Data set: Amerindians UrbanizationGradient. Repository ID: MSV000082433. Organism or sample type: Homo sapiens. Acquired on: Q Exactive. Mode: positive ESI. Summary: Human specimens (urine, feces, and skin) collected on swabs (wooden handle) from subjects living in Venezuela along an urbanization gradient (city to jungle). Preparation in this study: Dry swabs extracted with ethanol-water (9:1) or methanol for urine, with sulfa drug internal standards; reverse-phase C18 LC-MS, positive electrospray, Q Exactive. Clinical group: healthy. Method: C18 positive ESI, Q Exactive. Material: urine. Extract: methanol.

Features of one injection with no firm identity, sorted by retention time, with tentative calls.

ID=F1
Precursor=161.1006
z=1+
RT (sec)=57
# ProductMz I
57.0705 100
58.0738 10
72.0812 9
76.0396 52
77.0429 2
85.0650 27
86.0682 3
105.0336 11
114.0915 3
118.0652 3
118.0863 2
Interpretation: C7H14NO3+; most likely C7H13NO3 as [M+H]+. No structure assigned. What was isolated is the M+1 isotope of that ion.

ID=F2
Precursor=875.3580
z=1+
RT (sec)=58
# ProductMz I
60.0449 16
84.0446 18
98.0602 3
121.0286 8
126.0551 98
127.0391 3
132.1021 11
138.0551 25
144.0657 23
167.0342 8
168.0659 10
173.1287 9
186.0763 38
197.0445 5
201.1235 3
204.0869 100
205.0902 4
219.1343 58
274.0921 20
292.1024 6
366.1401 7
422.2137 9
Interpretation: Best ion formula, uncertain: C34H59N4O22+.
Peaks: 366.1401 C14H24NO10+; 292.1024 C11H18NO8+; 274.0921 C11H16NO7+; 219.1343 C9H19N2O4+; 204.0869 C8H14NO5+; 197.0445 C9H9O5+; 186.0763 C8H12NO4+; 173.1287 C8H17N2O2+; 168.0659 C8H10NO3+; 167.0342 C8H7O4+; 144.0657 C6H10NO3+; 138.0551 C7H8NO2+; 132.1021 C6H14NO2+; 126.0551 C6H8NO2+; 121.0286 C7H5O2+; 84.0446 C4H6NO+; 60.0449 C2H6NO+

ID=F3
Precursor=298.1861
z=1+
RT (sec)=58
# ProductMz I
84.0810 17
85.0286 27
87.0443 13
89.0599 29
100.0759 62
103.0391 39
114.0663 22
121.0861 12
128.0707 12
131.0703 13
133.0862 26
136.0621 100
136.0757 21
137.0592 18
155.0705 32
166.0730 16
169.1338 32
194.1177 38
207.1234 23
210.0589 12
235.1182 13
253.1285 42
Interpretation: Best ion formula, uncertain: C12H28NO7+. A better scan would help confirm this.
Peaks: 253.1285 C10H21O7+ (loss of C2H7N); 235.1182 C10H19O6+ (loss of C2H9NO); 207.1234 C9H19O5+ (loss of C3H9NO2); 194.1177 C11H16NO2+ (loss of CH12O5); 155.0705 C8H11O3+ (loss of C4H17NO4); 137.0592 C8H9O2+ (loss of C4H19NO5); 133.0862 C6H13O3+ (loss of C6H15NO4); 131.0703 C6H11O3+ (loss of C6H17NO4); 121.0861 C5H13O3+ (loss of C7H15NO4); 103.0391 C4H7O3+ (loss of C8H21NO4); 89.0599 C4H9O2+; 87.0443 C4H7O2+; 85.0286 C4H5O2+

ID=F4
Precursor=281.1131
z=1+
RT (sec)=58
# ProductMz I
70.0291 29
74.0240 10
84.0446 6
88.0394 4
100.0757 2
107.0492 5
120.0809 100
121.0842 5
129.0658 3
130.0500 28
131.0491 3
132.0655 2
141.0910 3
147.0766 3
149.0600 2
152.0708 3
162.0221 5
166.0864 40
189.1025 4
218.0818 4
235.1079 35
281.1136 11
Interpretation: Tentatively beta-aspartyl-phenylalanine, NC(CC(=O)NC(Cc1ccccc1)C(=O)O)C(=O)O (C13H16N2O5, [M+H]+).
Candidates for C13H16N2O5 [M+H]+, with the chance of each: beta-aspartyl-phenylalanine, NC(CC(=O)NC(Cc1ccccc1)C(=O)O)C(=O)O 60%; Asp-Phe, NC(CC(=O)O)C(=O)NC(Cc1ccccc1)C(=O)O 5%; something else 35%
Peaks: 281.1136 C13H17N2O5+ precursor; 235.1079 C12H15N2O3+ (loss of CH2O2); 189.1025 C11H13N2O+ (loss of C2H4O4); 166.0864 C9H12NO2+ (loss of C4H5NO3); 130.0500 C5H8NO3+ (loss of C8H9NO2); 120.0809 C8H10N+ (loss of C5H7NO5); 107.0492 C7H7O+ (loss of C6H10N2O4); 88.0394 C3H6NO2+ (loss of C10H11NO3); 84.0446 C4H6NO+ (loss of C9H11NO4); 74.0240 C2H4NO2+; 70.0291 C3H4NO+

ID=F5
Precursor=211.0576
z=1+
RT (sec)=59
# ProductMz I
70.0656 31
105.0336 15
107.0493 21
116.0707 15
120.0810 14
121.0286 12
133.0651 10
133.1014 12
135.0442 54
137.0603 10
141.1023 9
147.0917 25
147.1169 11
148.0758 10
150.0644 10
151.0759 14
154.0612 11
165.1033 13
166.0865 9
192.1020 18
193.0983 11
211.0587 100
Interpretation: Unassigned.

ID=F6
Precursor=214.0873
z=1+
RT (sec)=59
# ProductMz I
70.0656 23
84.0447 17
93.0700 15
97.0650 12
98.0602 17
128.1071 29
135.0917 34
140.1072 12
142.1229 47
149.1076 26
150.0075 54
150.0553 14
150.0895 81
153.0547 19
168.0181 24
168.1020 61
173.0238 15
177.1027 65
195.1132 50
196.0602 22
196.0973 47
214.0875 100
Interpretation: Best ion formula, uncertain: C8H17NNaO2S+. This ion alone may not settle the call.

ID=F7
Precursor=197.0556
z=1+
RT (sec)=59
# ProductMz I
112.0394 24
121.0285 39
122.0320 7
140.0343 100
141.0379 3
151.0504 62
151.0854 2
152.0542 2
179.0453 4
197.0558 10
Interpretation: Tentatively 2-[(3-hydroxypyridine-2-carbonyl)amino]acetic acid, O=C(O)CNC(=O)c1ncccc1O (C8H8N2O4, [M+H]+).
Candidates for C8H8N2O4 [M+H]+, with the chance of each: 2-[(3-hydroxypyridine-2-carbonyl)amino]acetic acid, O=C(O)CNC(=O)c1ncccc1O 58%; something else 42%
Peaks: 197.0558 C8H9N2O4+ precursor; 179.0453 C8H7N2O3+ (loss of H2O); 151.0504 C7H7N2O2+ (loss of CH2O2); 140.0343 C6H6NO3+ (loss of C2H3NO); 121.0285 C7H5O2+ (loss of CH4N2O2); 112.0394 C5H6NO2+ (loss of C3H3NO2)

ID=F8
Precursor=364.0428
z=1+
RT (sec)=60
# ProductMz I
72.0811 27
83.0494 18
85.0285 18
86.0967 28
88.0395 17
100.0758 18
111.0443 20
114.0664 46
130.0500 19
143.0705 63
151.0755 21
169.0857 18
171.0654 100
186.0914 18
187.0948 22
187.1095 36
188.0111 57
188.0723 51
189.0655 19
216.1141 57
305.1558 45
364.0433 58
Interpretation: Formula candidates: C15H14N3O4S2+, score 0.57. Top candidate: [M+H]+ of C15H13N3O4S2. If C15H14N3O4S2+: fragment formulas: 216.1141 C12H14N3O+, 189.0655 C10H9N2O2+, 186.0914 C12H12NO+, 151.0755 C9H11O2+, 130.0500 C5H8NO3+, 114.0664 C4H8N3O+, 111.0443 C6H7O2+, 88.0395 C3H6NO2+, 85.0285 C4H5O2+, 83.0494 C5H7O+.

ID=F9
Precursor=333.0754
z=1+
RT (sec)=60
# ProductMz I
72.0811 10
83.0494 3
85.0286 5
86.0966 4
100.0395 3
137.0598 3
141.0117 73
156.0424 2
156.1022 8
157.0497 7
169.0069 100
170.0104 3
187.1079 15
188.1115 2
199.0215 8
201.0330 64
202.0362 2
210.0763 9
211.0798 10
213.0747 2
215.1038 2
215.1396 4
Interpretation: [M+H]+ of C12H16N2O7S, probably COC(=O)Cc1cn(C2OC(CO)C(O)C2O)c(=S)[nH]c1=O.
Candidates, with the chance of each: COC(=O)Cc1cn(C2OC(CO)C(O)C2O)c(=S)[nH]c1=O as [M+H]+ 73%; COC(=O)CSc1[nH]c(=O)cc[n+]1C1OC(CO)C(O)C1O as [M+H]+ 4%; something else 23%
Peaks: 211.0798 C11H15O2S+ (loss of CH2N2O5); 210.0763 C10H12NO4+ (loss of C2H5NO3S); 201.0330 C7H9N2O3S+ from *n1cc(CC(=O)OC)c(=O)[nH]c1=S; 187.1079 C8H15N2O3+ (loss of C4H2O4S); 169.0069 C6H5N2O2S+ (loss of C6H12O5); 157.0497 C7H9O4+ (loss of C5H8N2O3S); 156.1022 C8H14NO2+ (loss of C4H3NO5S); 141.0117 C5H5N2OS+ (loss of C7H12O6); 86.0966 C5H12N+; 85.0286 C4H5O2+; 72.0811 C4H10N+

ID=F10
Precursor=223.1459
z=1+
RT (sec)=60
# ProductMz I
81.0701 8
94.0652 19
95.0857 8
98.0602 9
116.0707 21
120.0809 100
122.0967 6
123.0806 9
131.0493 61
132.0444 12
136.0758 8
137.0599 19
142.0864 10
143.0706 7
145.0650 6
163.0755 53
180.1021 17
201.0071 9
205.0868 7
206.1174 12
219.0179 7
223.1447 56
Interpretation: Best ion formula, uncertain: C12H19N2O2+. A better scan would help confirm this.
Peaks: 223.1447 C12H19N2O2+ precursor; 206.1174 C12H16NO2+ (loss of NH3); 180.1021 C10H14NO2+ (loss of C2H5N); 163.0755 C10H11O2+ (loss of C2H8N2); 145.0650 C10H9O+ (loss of C2H10N2O); 142.0864 C7H12NO2+ (loss of C5H7N); 137.0599 C8H9O2+ (loss of C4H10N2); 136.0758 C8H10NO+ (loss of C4H9NO); 131.0493 C9H7O+ (loss of C3H12N2O); 123.0806 C8H11O+ (loss of C4H8N2O); 122.0967 C8H12N+ (loss of C4H7NO2); 120.0809 C8H10N+ (loss of C4H9NO2); 116.0707 C5H10NO2+ (loss of C7H9N); 98.0602 C5H8NO+ (loss of C7H11NO); 95.0857 C7H11+ (loss of C5H8N2O2); 94.0652 C6H8N+ (loss of C6H11NO2); 81.0701 C6H9+ (loss of C6H10N2O2)

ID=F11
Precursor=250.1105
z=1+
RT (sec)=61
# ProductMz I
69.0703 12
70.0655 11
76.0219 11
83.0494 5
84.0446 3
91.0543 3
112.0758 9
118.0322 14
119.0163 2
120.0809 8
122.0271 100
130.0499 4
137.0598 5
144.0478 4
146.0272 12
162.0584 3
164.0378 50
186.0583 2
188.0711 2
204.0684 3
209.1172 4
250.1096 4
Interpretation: Best ion formula, uncertain: C10H20NO4S+. Likely class: Carboxylic acids and derivatives.
Candidates for C10H19NO4S [M+H]+, with the chance of each: N-acetylfelinine*, CC(=O)NC(CSC(C)(C)CCO)C(=O)O 18%; something else 82%
Peaks: 250.1096 C10H20NO4S+ precursor; 164.0378 C5H10NO3S+ (loss of C5H10O); 146.0272 C5H8NO2S+ (loss of C5H12O2); 137.0598 C8H9O2+ (loss of C2H11NO2S); 130.0499 C5H8NO3+ (loss of C5H12OS); 122.0271 C3H8NO2S+ (loss of C7H12O2); 120.0809 C8H10N+ (loss of C2H10O4S); 118.0322 C4H8NOS+ (loss of C6H12O3); 112.0758 C6H10NO+ (loss of C4H10O3S); 83.0494 C5H7O+ (loss of C5H13NO3S); 76.0219 C2H6NS+ (loss of C8H14O4); 70.0655 C4H8N+ (loss of C6H12O4S); 69.0703 C5H9+ (loss of C5H11NO4S)

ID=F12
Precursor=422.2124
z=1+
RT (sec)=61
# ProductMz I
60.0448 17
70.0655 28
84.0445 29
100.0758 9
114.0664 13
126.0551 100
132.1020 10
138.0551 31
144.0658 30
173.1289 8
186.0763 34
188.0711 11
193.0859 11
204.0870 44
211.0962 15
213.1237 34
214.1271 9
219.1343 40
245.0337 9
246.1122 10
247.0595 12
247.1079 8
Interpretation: Losses from the precursor: C8H13NO5 to 219.1343. Fragments with one fitting formula: 144.0658 C6H10NO3+, 84.0445 C4H6NO+, 70.0655 C4H8N+, 60.0448 C2H6NO+. Commonly read as 84.0445 (glutamate or glutamine fragment), 70.0655 (proline immonium), though other structures fit.

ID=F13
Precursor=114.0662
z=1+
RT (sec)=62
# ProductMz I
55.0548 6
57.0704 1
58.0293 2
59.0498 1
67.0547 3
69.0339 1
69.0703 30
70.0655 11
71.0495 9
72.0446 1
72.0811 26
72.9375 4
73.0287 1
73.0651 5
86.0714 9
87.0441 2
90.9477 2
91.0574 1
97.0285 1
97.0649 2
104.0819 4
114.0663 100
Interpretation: Best ion formula, uncertain: C4H8N3O+. A better scan would help confirm this.

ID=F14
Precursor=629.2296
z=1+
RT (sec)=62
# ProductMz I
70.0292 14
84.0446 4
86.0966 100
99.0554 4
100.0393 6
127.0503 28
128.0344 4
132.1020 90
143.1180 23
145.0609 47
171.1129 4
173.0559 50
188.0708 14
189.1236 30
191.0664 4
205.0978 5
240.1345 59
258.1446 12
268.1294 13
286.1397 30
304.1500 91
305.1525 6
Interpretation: Fragments with one fitting formula: 100.0393 C4H6NO2+, 86.0966 C5H12N+, 70.0292 C3H4NO+. Commonly read as 86.0966 (leucine or isoleucine immonium), though other structures fit.

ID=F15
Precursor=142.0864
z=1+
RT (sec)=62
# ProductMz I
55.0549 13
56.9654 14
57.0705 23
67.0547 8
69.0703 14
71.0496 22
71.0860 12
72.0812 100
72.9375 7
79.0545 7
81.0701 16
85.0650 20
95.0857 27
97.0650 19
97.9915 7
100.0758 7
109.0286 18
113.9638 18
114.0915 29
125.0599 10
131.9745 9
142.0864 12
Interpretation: C7H12NO2+; most likely C7H11NO2 as [M+H]+. No structure assigned.
Peaks: 142.0864 C7H12NO2+ precursor; 125.0599 C7H9O2+ (loss of NH3); 114.0915 C6H12NO+ (loss of CO); 100.0758 C5H10NO+ (loss of C2H2O); 97.0650 C6H9O+ (loss of CH3NO); 85.0650 C5H9O+ (loss of C2H3NO); 81.0701 C6H9+ (loss of CH3NO2); 79.0545 C6H7+ (loss of CH5NO2); 72.0812 C4H10N+ (loss of C3H2O2); 71.0860 C5H11+ (loss of C2HNO2); 71.0496 C4H7O+ (loss of C3H5NO); 69.0703 C5H9+ (loss of C2H3NO2); 67.0547 C5H7+ (loss of C2H5NO2); 57.0705 C4H9+ (loss of C3H3NO2); 55.0549 C4H7+ (loss of C3H5NO2)

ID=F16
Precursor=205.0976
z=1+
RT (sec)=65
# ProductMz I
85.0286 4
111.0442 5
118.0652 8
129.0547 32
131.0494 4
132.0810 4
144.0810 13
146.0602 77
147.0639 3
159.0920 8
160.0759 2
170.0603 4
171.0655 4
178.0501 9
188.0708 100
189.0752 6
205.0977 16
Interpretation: [M+H]+ of C11H12N2O2, probably Tryptophan, NC(Cc1c[nH]c2ccccc12)C(=O)O.
Candidates for C11H12N2O2 [M+H]+, with the chance of each: Tryptophan, NC(Cc1c[nH]c2ccccc12)C(=O)O 82%; something else 18%
Peaks: 205.0977 C11H13N2O2+ precursor; 188.0708 C11H10NO2+ (loss of NH3); 170.0603 C11H8NO+ (loss of H2O + NH3); 159.0920 C10H11N2+ tryptophan immonium; 146.0602 C9H8NO+ (loss of C2H5NO); 144.0810 C10H10N+ (loss of CH3NO2); 132.0810 C9H10N+ from *Cc1c[nH]c2ccccc12; 131.0494 C9H7O+ (loss of C2H6N2O); 118.0652 C8H8N+ from *c1c[nH]c2ccccc12; 111.0442 C6H7O2+ (loss of C5H6N2)

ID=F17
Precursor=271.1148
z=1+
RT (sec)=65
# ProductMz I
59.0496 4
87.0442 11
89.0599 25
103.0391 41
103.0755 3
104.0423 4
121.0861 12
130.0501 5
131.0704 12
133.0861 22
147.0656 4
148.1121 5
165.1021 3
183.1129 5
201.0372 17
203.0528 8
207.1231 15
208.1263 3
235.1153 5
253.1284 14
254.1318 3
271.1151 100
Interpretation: Likely magnesium adduct ion: MgC13H20O3Na+.

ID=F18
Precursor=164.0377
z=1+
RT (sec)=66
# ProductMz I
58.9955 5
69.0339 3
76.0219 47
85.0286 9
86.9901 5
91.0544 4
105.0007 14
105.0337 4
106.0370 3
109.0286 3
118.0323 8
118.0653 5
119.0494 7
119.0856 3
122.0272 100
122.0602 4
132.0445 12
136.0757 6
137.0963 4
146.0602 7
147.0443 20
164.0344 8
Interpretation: Tentatively N-acetyl-l-cysteine, CC(=O)NC(CS)C(=O)O or a related isomer (C5H9NO3S, [M+H]+). Likely class: Carboxylic acids and derivatives.
Candidates for C5H9NO3S [M+H]+, with the chance of each: N-acetyl-l-cysteine, CC(=O)NC(CS)C(=O)O 41%; something else 59%
Peaks: 122.0272 C3H8NO2S+ (loss of C2H2O); 118.0323 C4H8NOS+ (loss of CH2O2); 105.0007 C3H5O2S+ (loss of C2H5NO); 86.9901 C3H3OS+ (loss of C2H7NO2); 85.0286 C4H5O2+ (loss of CH5NOS); 76.0219 C2H6NS+ (loss of C3H4O3); 58.9955 C2H3S+ (loss of C3H7NO3)

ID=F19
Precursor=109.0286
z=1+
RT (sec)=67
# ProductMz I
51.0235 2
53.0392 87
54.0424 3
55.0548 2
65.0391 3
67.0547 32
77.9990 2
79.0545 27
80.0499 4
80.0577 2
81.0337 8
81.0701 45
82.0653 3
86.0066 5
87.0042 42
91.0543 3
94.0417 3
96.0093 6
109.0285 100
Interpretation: Tentatively 5-Hydroxymethyl-2-furancarboxaldehyde, O=Cc1ccc(CO)o1 or a related isomer (C6H6O3, [M+H-H2O]+).

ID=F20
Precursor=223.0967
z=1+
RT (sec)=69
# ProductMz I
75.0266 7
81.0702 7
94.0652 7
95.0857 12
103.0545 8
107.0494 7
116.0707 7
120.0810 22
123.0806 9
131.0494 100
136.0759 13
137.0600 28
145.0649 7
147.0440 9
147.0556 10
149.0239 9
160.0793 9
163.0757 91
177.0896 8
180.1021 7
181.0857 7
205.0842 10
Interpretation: Formula candidates: C12H15O4+, score 0.86. Top candidate: [M+H]+ of C12H14O4. If C12H15O4+: assigned ions: 181.0857 C10H13O3+, 163.0757 C10H11O2+, 149.0239 C8H5O3+, 147.0440 C9H7O2+, 145.0649 C10H9O+, 137.0600 C8H9O2+, 131.0494 C9H7O+, 123.0806 C8H11O+, 107.0494 C7H7O+, 103.0545 C8H7+, 95.0857 C7H11+, 81.0702 C6H9+. Losses from the precursor: C2H4O2 to 163.0757.

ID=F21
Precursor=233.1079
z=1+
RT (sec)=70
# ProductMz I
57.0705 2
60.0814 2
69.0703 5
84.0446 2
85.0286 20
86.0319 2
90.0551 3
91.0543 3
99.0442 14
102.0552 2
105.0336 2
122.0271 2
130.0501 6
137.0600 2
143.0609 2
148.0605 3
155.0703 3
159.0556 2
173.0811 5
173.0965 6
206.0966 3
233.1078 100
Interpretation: Losses from the precursor: HCN to 206.0966. Fragments with one fitting formula: 102.0552 C4H8NO2+, 91.0543 C7H7+, 90.0551 C3H8NO2+, 84.0446 C4H6NO+, 69.0703 C5H9+, 60.0814 C3H10N+.

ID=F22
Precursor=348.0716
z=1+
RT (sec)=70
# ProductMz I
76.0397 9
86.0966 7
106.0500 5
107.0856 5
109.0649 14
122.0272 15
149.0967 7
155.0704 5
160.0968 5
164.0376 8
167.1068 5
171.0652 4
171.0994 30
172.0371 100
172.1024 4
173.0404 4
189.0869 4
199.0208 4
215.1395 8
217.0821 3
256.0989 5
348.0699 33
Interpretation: Best ion formula, uncertain: C14H15NNaO8+. A better scan would help confirm this.
Peaks: 348.0699 C14H15NNaO8+ precursor; 199.0208 C6H8NaO6+ (loss of C8H7NO2); 172.0371 C8H7NNaO2+ (loss of C6H8O6); 155.0704 C8H11O3+ (loss of C6H4NNaO5); 149.0967 C10H13O+ (loss of C4H2NNaO7); 109.0649 C7H9O+; 107.0856 C8H11+; 106.0500 C3H8NO3+; 76.0397 C2H6NO2+
